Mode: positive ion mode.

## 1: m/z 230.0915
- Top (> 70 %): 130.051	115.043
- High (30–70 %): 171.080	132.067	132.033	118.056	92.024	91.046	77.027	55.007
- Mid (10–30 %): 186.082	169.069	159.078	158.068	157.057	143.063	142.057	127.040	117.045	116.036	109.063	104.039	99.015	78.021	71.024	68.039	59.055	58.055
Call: Precursor loses C6H10O5 to 68.039. By mass alone: 71.024 C2H3N2O+. Retention time: 62 s.

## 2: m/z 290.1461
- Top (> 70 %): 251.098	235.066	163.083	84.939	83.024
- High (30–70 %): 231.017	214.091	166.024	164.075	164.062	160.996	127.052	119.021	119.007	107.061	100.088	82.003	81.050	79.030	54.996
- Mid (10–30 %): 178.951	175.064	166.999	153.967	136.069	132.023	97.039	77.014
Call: By mass alone: 83.024 C3H3N2O+. Retention time: 43 s.

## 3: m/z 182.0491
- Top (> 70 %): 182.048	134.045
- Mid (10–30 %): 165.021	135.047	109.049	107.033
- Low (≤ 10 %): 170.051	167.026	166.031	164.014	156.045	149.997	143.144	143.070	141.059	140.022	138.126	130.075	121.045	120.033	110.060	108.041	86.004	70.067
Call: [M+H]+ of C6H7N5S; a weak lead is 6-Methylthioguanine, CSc1nc(N)nc2[nH]cnc12 or something close to it. Confidence 0.61. Retention time: 74 s.
Possible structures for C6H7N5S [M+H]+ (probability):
- 35% 6-Methylthioguanine, CSc1nc(N)nc2[nH]cnc12
- 10% 2-methylsulfanyl-7H-purin-6-amine, CSc1nc(N)c2[nH]cnc2n1
- 55% something else
Fragment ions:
- 107.033 = C4H3N4+ (C2H5NS lost)
- 109.049 = C4H5N4+ (C2H3NS lost)
- 134.045 = C5H4N5+ (CH4S lost)
- 165.021 = C6H5N4S+ (NH3 lost)
- 182.048 = C6H8N5S+ precursor

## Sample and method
Organism or sample type: Antarctic bacteria
Mass spectrometer: Agilent QTOF
Preparation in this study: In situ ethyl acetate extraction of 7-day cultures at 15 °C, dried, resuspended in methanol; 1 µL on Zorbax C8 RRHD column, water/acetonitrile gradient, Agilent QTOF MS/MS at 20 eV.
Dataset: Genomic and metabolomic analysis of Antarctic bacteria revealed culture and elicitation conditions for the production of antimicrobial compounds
